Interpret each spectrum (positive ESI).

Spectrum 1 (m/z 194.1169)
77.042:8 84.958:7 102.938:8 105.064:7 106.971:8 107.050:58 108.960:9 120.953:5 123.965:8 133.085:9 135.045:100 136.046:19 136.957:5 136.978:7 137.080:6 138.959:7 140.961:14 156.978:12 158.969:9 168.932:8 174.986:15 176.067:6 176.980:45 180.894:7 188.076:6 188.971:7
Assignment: Composition C11H16NO2+; not identified further. RT = 15 s

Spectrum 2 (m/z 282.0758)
74.931:3 107.968:2 151.014:3 154.069:5 172.077:2 182.060:56[C12H8NO+] 183.062:10 194.061:4 195.077:4 197.873:2 205.104:2 206.917:3 210.056:43 210.091:56[C14H12NO+ (C2O3 lost)] 211.058:7 211.091:7 215.922:2 222.112:6 223.064:4 226.894:3 228.066:4 234.946:3 235.904:3 238.085:100[C15H12NO2+ (CO2 lost)] 238.934:2 239.090:23 255.089:3 262.946:2 266.000:2 282.077:30[precursor]
Assignment: Ion formula probably C16H12NO4+. This scan alone may not settle the call. RT = 16 s

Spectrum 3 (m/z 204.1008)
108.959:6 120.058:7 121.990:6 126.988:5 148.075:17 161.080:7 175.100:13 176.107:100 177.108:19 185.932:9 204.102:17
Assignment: Losses from the precursor: CO to 176.107. Formula candidates: C12H14NO2+ 0.60. Top candidate: [M+H]+ of C12H13NO2. Assuming C12H14NO2+: main product ions: 176.107 C11H14NO+, 148.075 C9H10NO+. RT = 51 s

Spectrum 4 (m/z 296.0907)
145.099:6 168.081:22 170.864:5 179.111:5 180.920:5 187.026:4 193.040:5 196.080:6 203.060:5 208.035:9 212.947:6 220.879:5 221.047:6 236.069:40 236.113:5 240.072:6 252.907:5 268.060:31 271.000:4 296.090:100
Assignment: Ion formula probably C17H14NO4+. This scan alone may not settle the call. RT = 113 s

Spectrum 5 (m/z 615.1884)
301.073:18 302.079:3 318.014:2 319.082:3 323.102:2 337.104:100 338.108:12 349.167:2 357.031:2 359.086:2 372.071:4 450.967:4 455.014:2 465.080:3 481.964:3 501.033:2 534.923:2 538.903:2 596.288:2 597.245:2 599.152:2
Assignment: Unknown. RT = 148 s

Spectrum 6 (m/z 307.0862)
92.049:4 93.000:4[C2H5O2S+] 93.034:8[C6H5O+] 95.062:7 96.069:20 107.066:4 108.044:23[C6H6NO+] 108.081:5[C7H10N+] 120.045:49[C7H6NO+ from *c1ccc(NC=O)cc1] 122.071:21[C6H8N3+ from *Nc1nc(C)cc(C)n1] 123.080:61[C8H11O+] 124.087:100[C6H10N3+ from *Nc1nc(C)cc(C)n1] 125.068:5 125.091:14 136.042:23[C4H10NO2S+] 137.044:4 138.056:4[C7H8NO2+] 148.048:10 184.005:51[C5H4N4O2S+•] 185.015:7 186.033:33[C6H8N3O2S+ from *S(=O)(=O)Nc1nc(C)cc(C)n1] 190.030:4 196.088:8[C12H10N3+] 197.089:7 204.044:80[C6H10N3O3S+] 205.045:6 206.041:7 206.062:4 212.107:5 213.113:34[C12H13N4+ (CH2O3S lost)] 214.097:10[C12H12N3O+ (CH3NO2S lost)] 241.108:94[C13H13N4O+ (H2O2S lost)] 242.113:14 243.116:4 244.125:4 307.085:78[precursor]
Assignment: Likely Cc1cc(C)nc(NS(=O)(=O)c2ccc(NC=O)cc2)n1 (C13H14N4O3S, [M+H]+). Class: Benzene and substituted derivatives. RT = 156 s.
Ranked candidates for C13H14N4O3S [M+H]+: Cc1cc(C)nc(NS(=O)(=O)c2ccc(NC=O)cc2)n1 0.71 | not listed 0.29

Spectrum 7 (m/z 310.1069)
182.060:12[C12H8NO+] 210.055:24[C13H8NO2+] 210.091:18[C14H12NO+] 211.058:5 238.086:100[C15H12NO2+ (C3H4O2 lost)] 239.089:18 282.076:18[C16H12NO4+ (C2H4 lost)] 283.080:3 310.108:25[precursor]
Assignment: Ion formula probably C18H16NO4+. RT = 164 s

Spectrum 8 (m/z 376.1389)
140.019:2 172.112:3 198.092:62[C13H12NO+] 199.095:13 200.105:5 214.088:23 215.090:3 226.086:100[C14H12NO2+] 227.088:15 228.104:8 244.104:3 254.080:19[C15H12NO3+] 255.084:3 258.115:2 272.093:3 272.129:3 300.130:6 321.194:2 322.973:4 332.144:2 342.976:3 358.988:4 369.905:2
Assignment: Ion C19H22NO7+, likely [M+H]+ of C19H21NO7; structure open. RT = 178 s

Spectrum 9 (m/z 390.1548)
198.090:3 214.086:100[C13H12NO2+] 215.090:12 225.080:6 226.087:14[C14H12NO2+] 228.102:3 229.108:3 252.066:20 253.071:2 254.121:4 270.076:14[C15H12NO4+] 271.080:2 284.092:12[C16H14NO4+] 285.096:2 298.108:6[C17H16NO4+ (C3H8O3 lost)] 316.115:3 358.133:4 390.152:6[precursor]
Assignment: Ion C20H24NO7+, likely [M+H]+ of C20H23NO7; structure open. RT = 182 s

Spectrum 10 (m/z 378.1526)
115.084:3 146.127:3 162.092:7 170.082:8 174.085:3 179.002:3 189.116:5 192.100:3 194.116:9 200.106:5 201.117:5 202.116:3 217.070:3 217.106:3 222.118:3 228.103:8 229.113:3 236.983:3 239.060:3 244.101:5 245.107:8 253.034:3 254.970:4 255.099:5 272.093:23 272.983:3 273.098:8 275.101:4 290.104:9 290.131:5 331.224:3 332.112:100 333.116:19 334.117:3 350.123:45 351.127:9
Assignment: Losses from the precursor: C2H6O to 332.112. Small ions: 170.082 C8H12NO3+. RT = 215 s

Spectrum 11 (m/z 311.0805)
92.050:6 108.045:36[C6H6NO+] 109.049:5 110.060:2 127.050:3 141.054:6[C7H9O3+] 154.061:13[C6H8N3O2+ from *Nc1cc(OC)nc(OC)n1] 155.068:6 156.011:26[C6H6NO2S+ from *S(=O)(=O)c1ccc(N)cc1] 156.077:100[C6H10N3O2+ from *Nc1cc(OC)nc(OC)n1] 157.048:2 157.080:9 173.059:16 174.061:2 218.023:13[C6H8N3O4S+ from *S(=O)(=O)Nc1cc(OC)nc(OC)n1] 230.079:8 245.103:17[C12H13N4O2+ (H2O2S lost)] 246.105:4 311.081:19[precursor]
Assignment: Likely Sulfadimethoxine, COc1cc(NS(=O)(=O)c2ccc(N)cc2)nc(OC)n1 (C12H14N4O4S, [M+H]+). Class: Benzene and substituted derivatives. RT = 228 s.
Ranked candidates for C12H14N4O4S [M+H]+: Sulfadimethoxine, COc1cc(NS(=O)(=O)c2ccc(N)cc2)nc(OC)n1 0.79 | sulphamoprine, COc1cc(OC)nc(NS(=O)(=O)c2ccc(N)cc2)n1 0.09 | Sulfadoxine, COc1ncnc(NS(=O)(=O)c2ccc(N)cc2)c1OC 0.05 | not listed 0.07

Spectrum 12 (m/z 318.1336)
82.949:6 108.044:10[C6H6NO+] 131.085:6[C10H11+] 136.071:6 149.059:5[C9H9O2+] 150.064:9 160.111:7[C11H14N+] 161.106:6 163.102:6 173.083:6 174.091:7[C11H12NO+] 175.008:6 176.111:5 188.071:7[C11H10NO2+] 188.103:28 189.106:8 191.111:5 192.969:5 193.120:5 200.069:5 200.106:46[C13H14NO+] 201.114:7 202.089:7 202.112:7 204.103:10 216.103:9 222.918:7 228.063:11 228.098:15[C11H16O5+•] 228.906:5 244.101:15 254.073:7 272.092:100[C15H14NO4+ (C2H6O lost)] 273.094:11 290.102:54[C15H16NO5+ (C2H4 lost)]
Assignment: Ion C17H20NO5+, likely [M+H]+ of C17H19NO5; structure open. RT = 267 s.
Ranked candidates for C17H19NO5 [M+H]+: CCOC(=O)c1c(C)nc(C)c(C(=O)OCC)c1-c1ccco1 0.07 | CCOC(=O)C1=C(C)NC(=Cc2ccc(O)c(OCC)c2)C1=O 0.03 | CCOC(=O)C1=C(O)C(=Cc2cc(OC)ccc2OC)N=C1C 0.03 | not listed 0.87

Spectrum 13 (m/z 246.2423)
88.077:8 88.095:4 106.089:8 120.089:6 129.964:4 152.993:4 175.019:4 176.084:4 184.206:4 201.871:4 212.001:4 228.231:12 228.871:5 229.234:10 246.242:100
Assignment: Composition C14H32NO2+; not identified further. RT = 269 s

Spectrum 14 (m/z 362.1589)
172.079:6 173.083:10[C11H11NO+•] 174.089:16 188.072:4 190.083:8 200.071:14[C12H10NO2+] 201.075:7 202.084:6 204.101:57[C12H14NO2+] 205.104:13 218.081:14[C12H12NO3+] 218.118:6[C13H16NO2+] 222.112:28[C12H16NO3+] 228.063:41[C10H12O6+•] 230.081:20[C13H12NO3+] 230.114:7 232.093:25 232.139:10 233.098:7 246.077:15[C13H12NO4+] 246.112:56[C14H16NO3+] 247.114:9 258.111:15[C15H16NO3+] 259.118:6[C12H19O6+] 260.090:12[C14H14NO4+] 260.126:4 274.107:60[C15H16NO4+ (C4H8O2 lost)] 275.112:6 290.136:8 291.144:4 302.136:17 306.132:39[C16H20NO5+ (C3H4O lost)] 307.132:5 334.130:31 334.163:10[C18H24NO5+ (CO lost)] 362.159:100[precursor]
Assignment: Ion C19H24NO6+, likely [M+H]+ of C19H23NO6; structure open. RT = 325 s

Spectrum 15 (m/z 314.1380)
184.112:9[C13H14N+] 212.107:16[C14H14NO+] 213.110:3 268.096:100[C16H14NO3+ (C2H6O lost)] 269.099:20 286.107:15[C16H16NO4+ (C2H4 lost)] 287.110:3
Assignment: Likely Coumarin 314, CCOC(=O)c1cc2cc3c4c(c2oc1=O)CCCN4CCC3 (C18H19NO4, [M+H]+). Class: Coumarins and derivatives. RT = 331 s.
Ranked candidates for C18H19NO4 [M+H]+: Coumarin 314, CCOC(=O)c1cc2cc3c4c(c2oc1=O)CCCN4CCC3 0.89 | not listed 0.11

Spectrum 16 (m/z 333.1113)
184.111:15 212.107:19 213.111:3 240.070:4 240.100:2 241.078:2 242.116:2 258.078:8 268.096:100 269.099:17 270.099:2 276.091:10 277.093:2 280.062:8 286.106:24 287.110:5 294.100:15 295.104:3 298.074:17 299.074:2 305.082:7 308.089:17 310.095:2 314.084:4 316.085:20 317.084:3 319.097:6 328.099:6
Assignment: Reads as metal adduct ion. RT = 334 s

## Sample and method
Acquired on: impact
Run type: standard
Material: standard mix (sulfamethazine, sulfadimethoxine)
Method: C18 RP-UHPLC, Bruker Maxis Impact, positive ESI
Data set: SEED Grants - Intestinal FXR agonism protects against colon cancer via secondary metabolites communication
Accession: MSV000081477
